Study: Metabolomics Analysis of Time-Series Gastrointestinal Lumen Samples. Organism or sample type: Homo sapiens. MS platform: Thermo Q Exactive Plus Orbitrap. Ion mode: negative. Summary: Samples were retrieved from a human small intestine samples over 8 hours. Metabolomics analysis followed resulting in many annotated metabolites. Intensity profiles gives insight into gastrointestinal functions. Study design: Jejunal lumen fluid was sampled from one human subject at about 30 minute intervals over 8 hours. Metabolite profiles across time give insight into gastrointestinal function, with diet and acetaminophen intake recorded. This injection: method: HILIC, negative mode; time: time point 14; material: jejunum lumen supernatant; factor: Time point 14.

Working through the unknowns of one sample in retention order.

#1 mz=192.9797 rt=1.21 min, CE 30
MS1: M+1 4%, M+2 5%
80.9635, 143 HO3S-
85.0278, 16
111.0071, 59 C5H3O3-
113.0227, 999 C5H5O3-
192.9797, 238 C5H5O6S- (precursor)
Tentative composition C5H5O6S-. (p = 0.64)

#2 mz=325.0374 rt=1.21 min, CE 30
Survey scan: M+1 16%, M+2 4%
73.0091, 13
79.9555, 20
183.0113, 15
189.0534, 14
190.8672, 16
198.9725, 15
199.0530, 68
245.0807, 999 C14H13O4-
304.1906, 19
325.0372, 575 C14H13O7S- (precursor)
C14H13O7S-; most likely C14H14O7S as [M-H]-. No structure assigned. (p = 0.86)

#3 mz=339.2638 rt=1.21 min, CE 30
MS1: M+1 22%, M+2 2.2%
196.1686, 55 C12H22NO-
214.1798, 999 C12H24NO2-
215.0700, 48
240.1593, 384 C13H22NO3-
259.0601, 186
259.0934, 12
339.2636, 428 C19H35N2O3- (precursor)
Likely CUDA (internal standard), O=C(O)CCCCCCCCCCCNC(=O)NC1CCCCC1 or a close isomer (C19H36N2O3, [M-H]-). (p = 0.75).
Chance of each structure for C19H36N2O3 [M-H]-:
- CUDA (internal standard), O=C(O)CCCCCCCCCCCNC(=O)NC1CCCCC1, p=0.75
- other, p=0.25

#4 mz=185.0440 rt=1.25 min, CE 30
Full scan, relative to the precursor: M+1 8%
69.0330, 79 C4H5O-
97.0641, 240 C6H9O-
113.0227, 999 C5H5O3-
141.0905, 39
185.0441, 46 C8H9O5- (precursor)
C8H9O5-; most likely C8H10O5 as [M-H]-. No structure assigned. (p = 0.85).
Chance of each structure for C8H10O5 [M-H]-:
- 3-(2,6-dioxooxan-3-yl)propanoic acid, O=C(O)CCC1CCC(=O)OC1=O, p=0.11
- other, p=0.89

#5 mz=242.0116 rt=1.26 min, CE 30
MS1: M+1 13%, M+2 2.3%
75.0461, 23
162.0543, 999 C9H8NO2-
200.2202, 91
242.0119, 537 C9H8NO5S- (precursor)
C9H8NO5S-; most likely C9H9NO5S as [M-H]-. No structure assigned. (p = 0.81).
Chance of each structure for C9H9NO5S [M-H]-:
- (3-methyl-1H-indol-5-yl)oxy hydrogen sulfate, Cc1c[nH]c2ccc(OOS(=O)(=O)O)cc12, p=0.12
- [3-(3-amino-3-oxoprop-1-enyl)phenyl] hydrogen sulfate, NC(=O)C=Cc1cccc(OS(=O)(=O)O)c1, p=0.04
- other, p=0.84

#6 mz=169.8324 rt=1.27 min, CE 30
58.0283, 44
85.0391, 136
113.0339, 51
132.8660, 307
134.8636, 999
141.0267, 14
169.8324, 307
Not annotated.

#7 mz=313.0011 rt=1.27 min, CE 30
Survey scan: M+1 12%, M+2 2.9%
83.0935, 14
101.0173, 16
141.8432, 15
233.0440, 999 C12H9O5-
233.0806, 106
291.0903, 15
296.1339, 14
313.0005, 172 C12H9O8S- (precursor)
Tentative composition C12H9O8S-. (p = 0.84)

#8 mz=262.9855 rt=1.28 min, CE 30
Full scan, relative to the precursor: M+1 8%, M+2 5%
77.0105, 10
125.0138, 12
125.0224, 90 C6H5O3-
181.0491, 25
183.0283, 999 C8H7O5-
183.0553, 16
199.0108, 51
219.0645, 45
262.9851, 136 C8H7O8S- (precursor)
C8H7O8S-; most likely C8H8O8S as [M-H]-. No structure assigned. (p = 0.70).
Chance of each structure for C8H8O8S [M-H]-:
- Methylgallic O-sulfate, COc1c(O)cc(C(=O)O)cc1OS(=O)(=O)O, p=0.13
- other, p=0.87

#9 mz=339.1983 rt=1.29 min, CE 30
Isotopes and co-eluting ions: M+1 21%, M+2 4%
183.0106, 46 C8H7O3S-
198.0103, 15
259.0598, 29
339.1982, 999 C19H31O3S- (precursor)
C19H31O3S-; most likely C19H32O3S as [M-H]-. No structure assigned. A better scan would help confirm this. (p = 0.81)

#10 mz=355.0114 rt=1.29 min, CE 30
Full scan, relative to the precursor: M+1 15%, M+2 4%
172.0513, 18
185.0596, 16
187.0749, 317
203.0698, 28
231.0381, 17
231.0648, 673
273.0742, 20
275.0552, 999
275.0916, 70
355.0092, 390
C14H11O9S-; most likely C14H12O9S as [M-H]-. No structure assigned.

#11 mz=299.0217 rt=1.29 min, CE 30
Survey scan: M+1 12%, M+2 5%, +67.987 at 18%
153.8273, 16
217.0499, 62
219.0648, 999 C12H11O4-
286.2963, 18
299.0214, 386 C12H11O7S- (precursor)
C12H11O7S-; most likely C12H12O7S as [M-H]-. No structure assigned. (p = 0.70)

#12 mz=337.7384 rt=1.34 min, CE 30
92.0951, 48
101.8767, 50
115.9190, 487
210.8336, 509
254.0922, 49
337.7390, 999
Reads as inorganic or metal-containing ion. (p = 0.65)

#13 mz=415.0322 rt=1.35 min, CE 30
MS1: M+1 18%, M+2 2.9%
135.0434, 194 C8H7O2-
161.0227, 517 C9H5O3-
173.0435, 11
179.0334, 45 C9H7O4-
253.0012, 12
335.0756, 999 C16H15O8-
415.0322, 431 C16H15O11S- (precursor)
Tentative composition C16H15O11S-. (p = 0.58).
Chance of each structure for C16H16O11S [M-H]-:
- O=C(C=Cc1ccc(O)c(O)c1)OC1CC(C(=O)O)=CC(O)C1OS(=O)(=O)O, p=0.27
- other, p=0.73

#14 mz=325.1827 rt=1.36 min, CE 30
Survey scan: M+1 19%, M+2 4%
183.0105, 16 C8H7O3S-
184.0182, 25 C8H8O3S-•
325.1826, 999 C18H29O3S- (precursor)
Tentatively 4-dodecan-2-ylbenzenesulfonic acid, CCCCCCCCCCC(C)c1ccc(S(=O)(=O)O)cc1 or a related isomer (C18H30O3S, [M-H]-). Likely class: Benzene and substituted derivatives. (p = 0.52).
Chance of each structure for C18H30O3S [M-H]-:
- 4-dodecan-2-ylbenzenesulfonic acid, CCCCCCCCCCC(C)c1ccc(S(=O)(=O)O)cc1, p=0.38
- 4-dodecan-3-ylbenzenesulfonic acid, CCCCCCCCCC(CC)c1ccc(S(=O)(=O)O)cc1, p=0.10
- other, p=0.52

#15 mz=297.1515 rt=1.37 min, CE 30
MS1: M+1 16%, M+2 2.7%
183.0106, 61 C8H7O3S-
217.0482, 11
297.1515, 999 C16H25O3S- (precursor)
C16H25O3S-; most likely C16H26O3S as [M-H]-. No structure assigned. Likely class: Benzene and substituted derivatives. A better scan would help confirm this. (p = 0.93).
Chance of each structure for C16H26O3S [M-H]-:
- 4-decan-3-ylbenzenesulfonic acid, CCCCCCCC(CC)c1ccc(S(=O)(=O)O)cc1, p=0.17
- 4-decan-2-ylbenzenesulfonic acid, CCCCCCCCC(C)c1ccc(S(=O)(=O)O)cc1, p=0.06
- 4-decylbenzenesulfonic acid, CCCCCCCCCCc1ccc(S(=O)(=O)O)cc1, p=0.04
- 4-decan-5-ylbenzenesulfonic acid, CCCCCC(CCCC)c1ccc(S(=O)(=O)O)cc1, p=0.04
- C10-LAS, CCCCCCC(CCC)c1ccc(S(=O)(=O)O)cc1, p=0.03
- other, p=0.66
